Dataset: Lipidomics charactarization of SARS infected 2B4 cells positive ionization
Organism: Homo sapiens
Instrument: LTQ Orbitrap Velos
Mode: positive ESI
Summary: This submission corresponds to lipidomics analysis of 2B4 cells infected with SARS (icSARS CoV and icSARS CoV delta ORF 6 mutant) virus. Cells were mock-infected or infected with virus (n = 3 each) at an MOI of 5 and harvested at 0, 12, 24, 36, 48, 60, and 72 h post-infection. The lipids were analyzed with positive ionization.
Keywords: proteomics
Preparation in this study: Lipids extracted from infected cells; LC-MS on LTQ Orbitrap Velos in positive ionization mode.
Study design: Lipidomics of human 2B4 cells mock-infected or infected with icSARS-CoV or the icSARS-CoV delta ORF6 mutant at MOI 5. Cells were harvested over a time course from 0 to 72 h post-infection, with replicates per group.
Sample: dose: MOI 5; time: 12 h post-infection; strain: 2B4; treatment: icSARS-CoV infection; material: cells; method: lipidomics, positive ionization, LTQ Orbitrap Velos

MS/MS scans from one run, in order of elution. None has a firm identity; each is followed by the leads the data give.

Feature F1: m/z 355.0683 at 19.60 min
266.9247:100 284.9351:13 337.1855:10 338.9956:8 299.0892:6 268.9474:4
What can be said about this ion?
Reads as siloxane background ion. A better scan would help confirm this.

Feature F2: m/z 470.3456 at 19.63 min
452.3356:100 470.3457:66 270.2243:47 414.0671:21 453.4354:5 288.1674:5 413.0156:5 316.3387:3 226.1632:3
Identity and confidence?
Neutral losses: H2O to 452.3356. Tentative formulas, best first: C30H48NOS+ (score 0.11, explains 47%). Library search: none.

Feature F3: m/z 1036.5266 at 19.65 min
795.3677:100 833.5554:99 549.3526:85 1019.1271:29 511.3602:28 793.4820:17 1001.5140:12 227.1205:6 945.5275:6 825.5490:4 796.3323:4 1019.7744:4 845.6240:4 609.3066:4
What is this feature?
Tentative composition C49H82NO22+.
